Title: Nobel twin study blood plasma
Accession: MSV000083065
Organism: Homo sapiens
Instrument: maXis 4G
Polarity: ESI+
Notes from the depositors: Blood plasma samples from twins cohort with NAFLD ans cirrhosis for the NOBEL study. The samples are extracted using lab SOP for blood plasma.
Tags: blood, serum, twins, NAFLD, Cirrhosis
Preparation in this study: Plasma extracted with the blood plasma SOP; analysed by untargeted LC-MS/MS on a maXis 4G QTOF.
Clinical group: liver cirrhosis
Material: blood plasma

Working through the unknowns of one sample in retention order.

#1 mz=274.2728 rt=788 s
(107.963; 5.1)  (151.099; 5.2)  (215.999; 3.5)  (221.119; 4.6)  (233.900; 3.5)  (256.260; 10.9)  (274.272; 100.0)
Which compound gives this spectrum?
Tentative composition C16H36NO2+. A better scan would help confirm this.

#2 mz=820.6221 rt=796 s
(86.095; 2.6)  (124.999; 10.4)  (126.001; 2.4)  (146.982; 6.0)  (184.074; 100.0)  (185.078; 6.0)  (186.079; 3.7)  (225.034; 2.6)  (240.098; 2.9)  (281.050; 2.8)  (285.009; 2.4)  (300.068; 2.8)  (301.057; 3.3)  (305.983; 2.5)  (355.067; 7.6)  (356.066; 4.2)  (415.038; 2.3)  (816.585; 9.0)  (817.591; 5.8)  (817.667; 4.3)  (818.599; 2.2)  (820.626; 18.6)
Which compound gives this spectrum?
Composition C48H87NO7P+; not identified further.

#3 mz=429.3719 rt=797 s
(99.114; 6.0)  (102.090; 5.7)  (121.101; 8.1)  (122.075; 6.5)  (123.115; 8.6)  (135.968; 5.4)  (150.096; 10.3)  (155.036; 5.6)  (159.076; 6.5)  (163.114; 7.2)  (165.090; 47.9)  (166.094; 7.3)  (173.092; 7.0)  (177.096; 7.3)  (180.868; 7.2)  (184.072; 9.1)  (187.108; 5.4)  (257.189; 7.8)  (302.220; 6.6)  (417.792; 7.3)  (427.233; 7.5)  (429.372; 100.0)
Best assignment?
Composition C29H49O2+; not identified further.

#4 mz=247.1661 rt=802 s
(80.948; 22.6)  (83.060; 7.0) [C4H7N2+]  (96.065; 5.7)  (117.957; 6.2)  (117.977; 4.8)  (123.077; 6.9)  (124.086; 100.0) [C6H10N3+]  (147.080; 5.1)  (148.085; 6.6) [C8H10N3+ (C4H9N3 lost)]  (159.994; 4.6)  (175.967; 5.2)  (181.969; 5.6)  (183.971; 5.9)  (187.078; 5.6)  (189.120; 7.2)  (202.988; 6.7)  (204.861; 5.4)  (219.145; 4.9)  (221.120; 5.4)  (230.145; 6.6)  (235.896; 5.1)  (247.169; 14.4)
What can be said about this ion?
Tentative composition C12H19N6+. A better scan would help confirm this.

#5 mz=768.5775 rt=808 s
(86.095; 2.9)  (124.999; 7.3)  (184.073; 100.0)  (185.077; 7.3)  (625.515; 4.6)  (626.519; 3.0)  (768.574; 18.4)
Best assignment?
Tentative composition C44H81NO7P+. What was isolated is the M+2 isotope of that ion.

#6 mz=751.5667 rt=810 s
(86.096; 4.3) [C5H12N+]  (120.964; 2.1)  (124.998; 5.1)  (184.073; 100.0)  (185.077; 2.6)  (361.275; 7.2)  (568.506; 5.1)  (569.514; 3.5)  (609.530; 5.9)  (610.528; 2.5)  (705.477; 2.1)  (747.516; 2.7)  (748.524; 2.5)  (749.495; 2.8)  (751.573; 10.5) [C41H81N2NaO6P+ precursor]
Annotation?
Tentative composition C41H81N2NaO6P+. Another ion of the same compound would help confirm this.

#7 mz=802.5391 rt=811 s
(86.096; 8.5) [C5H12N+]  (125.000; 7.5) [C2H6O4P+]  (146.979; 6.1)  (184.073; 100.0)  (185.076; 5.5)  (266.993; 2.4)  (619.474; 2.1)  (799.642; 4.7)  (800.617; 2.8)  (800.667; 2.5)  (802.538; 6.8) [C44H78NNaO8P+ precursor]
What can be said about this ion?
Tentative composition C44H78NNaO8P+. Likely class: Glycerophospholipids.

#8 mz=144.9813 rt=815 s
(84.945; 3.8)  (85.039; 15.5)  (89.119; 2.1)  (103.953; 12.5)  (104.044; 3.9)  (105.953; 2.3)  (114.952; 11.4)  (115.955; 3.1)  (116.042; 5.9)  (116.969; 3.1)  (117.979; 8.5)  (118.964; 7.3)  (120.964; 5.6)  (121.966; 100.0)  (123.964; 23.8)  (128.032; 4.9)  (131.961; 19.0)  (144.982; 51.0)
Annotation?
Likely inorganic or metal-containing ion.

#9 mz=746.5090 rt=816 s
(86.094; 4.3)  (87.055; 4.7)  (91.055; 4.1)  (120.966; 7.0)  (135.114; 4.1)  (147.118; 6.6)  (161.136; 4.1)  (164.007; 7.1)  (184.073; 100.0) [C5H15NO4P+]  (185.076; 14.7)  (279.271; 4.1)  (361.273; 11.4) [C23H37O3+]  (568.503; 5.1)  (601.523; 13.6)  (602.522; 21.2) [C39H70O4+•]  (603.533; 6.1) [C39H71O4+]  (609.512; 4.3)  (703.466; 5.3) [C41H68O7P+ (C2H5N lost)]  (742.576; 5.9)  (743.578; 26.1)  (744.589; 15.1)  (746.512; 54.7) [C43H73NO7P+ precursor]
Annotation?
Tentative composition C43H73NO7P+. A better scan would help confirm this.

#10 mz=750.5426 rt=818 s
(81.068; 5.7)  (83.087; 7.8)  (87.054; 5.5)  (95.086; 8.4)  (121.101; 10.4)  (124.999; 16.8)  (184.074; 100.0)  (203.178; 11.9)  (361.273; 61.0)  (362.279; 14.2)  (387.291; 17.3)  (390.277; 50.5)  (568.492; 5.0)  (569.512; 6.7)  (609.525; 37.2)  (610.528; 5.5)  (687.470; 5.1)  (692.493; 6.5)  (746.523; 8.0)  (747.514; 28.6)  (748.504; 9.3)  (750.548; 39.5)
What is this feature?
Composition C43H77NO7P+; not identified further.

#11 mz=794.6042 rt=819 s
(86.094; 3.0)  (124.999; 10.4) [C2H6O4P+]  (146.981; 5.2)  (184.073; 100.0) [C5H15NO4P+]  (185.078; 7.0)  (186.075; 3.0)  (790.627; 4.8)  (791.544; 2.1)  (791.591; 2.2)  (792.593; 4.0)  (794.608; 39.4) [C46H85NO7P+ precursor]
What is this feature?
Ion C46H85NO7P+, likely [M+H]+ of C46H84NO7P; structure open. Likely class: Glycerophospholipids. A better scan would help confirm this.

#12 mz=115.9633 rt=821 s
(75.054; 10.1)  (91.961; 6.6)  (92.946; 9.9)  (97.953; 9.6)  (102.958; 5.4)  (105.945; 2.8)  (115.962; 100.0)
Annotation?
Likely inorganic or metal-containing ion.

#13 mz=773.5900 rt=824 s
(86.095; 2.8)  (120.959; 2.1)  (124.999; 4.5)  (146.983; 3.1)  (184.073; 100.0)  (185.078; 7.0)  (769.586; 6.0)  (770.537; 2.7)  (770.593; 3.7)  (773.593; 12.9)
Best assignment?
Tentative composition C43H83NO8P+.

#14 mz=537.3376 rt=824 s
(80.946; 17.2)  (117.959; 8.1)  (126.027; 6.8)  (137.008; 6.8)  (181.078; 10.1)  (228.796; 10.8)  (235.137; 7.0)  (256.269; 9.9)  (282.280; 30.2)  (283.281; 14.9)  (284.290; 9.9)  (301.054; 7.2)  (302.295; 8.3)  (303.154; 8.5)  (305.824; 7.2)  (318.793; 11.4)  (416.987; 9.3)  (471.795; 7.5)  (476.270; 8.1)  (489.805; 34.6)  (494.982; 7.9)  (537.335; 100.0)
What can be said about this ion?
Tentative composition C28H50NaO8+. The call may need more than this one scan.

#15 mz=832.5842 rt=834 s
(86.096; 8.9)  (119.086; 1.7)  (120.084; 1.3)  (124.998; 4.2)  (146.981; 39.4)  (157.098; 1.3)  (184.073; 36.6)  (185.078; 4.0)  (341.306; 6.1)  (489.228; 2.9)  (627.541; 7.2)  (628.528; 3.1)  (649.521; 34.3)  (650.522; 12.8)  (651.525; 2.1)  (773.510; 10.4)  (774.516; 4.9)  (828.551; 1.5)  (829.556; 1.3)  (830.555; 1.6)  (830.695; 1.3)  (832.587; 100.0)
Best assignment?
Mass differences fit C3H9N to 773.510. Fragments with one fitting formula: 86.096 C5H12N+.

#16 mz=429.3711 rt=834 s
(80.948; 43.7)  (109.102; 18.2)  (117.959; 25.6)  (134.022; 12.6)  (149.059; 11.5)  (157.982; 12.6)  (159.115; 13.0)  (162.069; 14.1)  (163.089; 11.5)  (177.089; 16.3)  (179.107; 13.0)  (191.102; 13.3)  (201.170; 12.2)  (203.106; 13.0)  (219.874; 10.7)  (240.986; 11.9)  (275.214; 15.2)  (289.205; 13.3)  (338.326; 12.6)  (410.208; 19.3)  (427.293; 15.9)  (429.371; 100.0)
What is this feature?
Composition C29H49O2+; not identified further. A better scan would help confirm this. Some main peaks are unassigned, so the spectrum may be mixed.

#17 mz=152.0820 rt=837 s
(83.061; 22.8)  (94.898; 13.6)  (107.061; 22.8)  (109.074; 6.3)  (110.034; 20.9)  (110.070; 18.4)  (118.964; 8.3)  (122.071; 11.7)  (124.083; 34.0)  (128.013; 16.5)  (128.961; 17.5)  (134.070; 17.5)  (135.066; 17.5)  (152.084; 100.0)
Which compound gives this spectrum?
Mass differences fit H2O to 134.070, CH2O to 122.071, C3H6 to 110.034, CH3NO to 107.061. Fragments with one fitting formula: 134.070 C7H8N3+, 110.034 C4H4N3O+, 83.061 C4H7N2+.

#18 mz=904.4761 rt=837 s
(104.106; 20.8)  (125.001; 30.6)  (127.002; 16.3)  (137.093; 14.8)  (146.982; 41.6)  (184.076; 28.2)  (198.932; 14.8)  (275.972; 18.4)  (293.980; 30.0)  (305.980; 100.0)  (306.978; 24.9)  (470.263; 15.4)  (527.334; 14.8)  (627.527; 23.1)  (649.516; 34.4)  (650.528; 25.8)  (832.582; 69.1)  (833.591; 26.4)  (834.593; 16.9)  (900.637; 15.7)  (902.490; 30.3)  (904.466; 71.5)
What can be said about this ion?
Fragments with one fitting formula: 127.002 C5H3O4+, 104.106 C5H14NO+.

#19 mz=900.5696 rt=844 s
(85.100; 12.6) [C6H13+]  (86.093; 28.4)  (124.998; 14.7)  (146.982; 30.5) [C2H5NaO4P+]  (277.969; 19.9) [C7H5NO9P+]  (293.982; 13.5)  (305.977; 41.9)  (309.137; 13.2)  (490.383; 13.8) [C28H53NNaO4+]  (506.362; 25.5) [C33H48NO3+]  (526.335; 13.8)  (542.509; 17.9)  (649.514; 63.3)  (650.532; 23.8)  (651.531; 16.7)  (832.576; 100.0)  (833.586; 44.0) [C48H84NO8P+•]  (896.711; 13.2)  (897.463; 14.7)  (897.740; 13.2)  (898.660; 24.3)  (900.562; 49.3) [C49H84NNaO10P+ precursor]
Best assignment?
Tentative composition C49H84NNaO10P+. Another ion of the same compound would help confirm this.

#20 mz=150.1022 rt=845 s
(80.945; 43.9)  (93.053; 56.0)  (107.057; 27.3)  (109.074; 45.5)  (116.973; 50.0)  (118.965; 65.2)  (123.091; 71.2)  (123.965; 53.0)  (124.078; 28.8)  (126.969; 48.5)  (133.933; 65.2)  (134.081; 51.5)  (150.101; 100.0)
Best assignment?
Tentative composition C8H12N3+.

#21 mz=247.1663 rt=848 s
(80.948; 19.4)  (90.975; 2.0)  (124.086; 100.0) [C6H10N3+]  (125.071; 2.3)  (125.093; 2.3)  (135.967; 2.9)  (145.996; 2.3)  (148.087; 6.2)  (158.983; 3.3)  (160.012; 2.6)  (163.967; 4.4)  (165.113; 3.0)  (180.109; 2.0)  (189.071; 2.0)  (189.113; 6.5) [C10H13N4+ (C2H6N2 lost)]  (199.980; 2.2)  (205.120; 3.3)  (207.142; 5.1)  (217.883; 2.6)  (247.166; 32.1) [C12H19N6+ precursor]
Identity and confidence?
Composition C12H19N6+; not identified further. A better scan would help confirm this.

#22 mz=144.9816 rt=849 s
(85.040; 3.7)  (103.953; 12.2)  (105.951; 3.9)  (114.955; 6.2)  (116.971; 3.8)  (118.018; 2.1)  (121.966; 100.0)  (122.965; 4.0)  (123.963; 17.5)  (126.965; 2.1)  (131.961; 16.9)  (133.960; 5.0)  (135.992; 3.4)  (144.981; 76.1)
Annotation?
Likely inorganic or metal-containing ion.
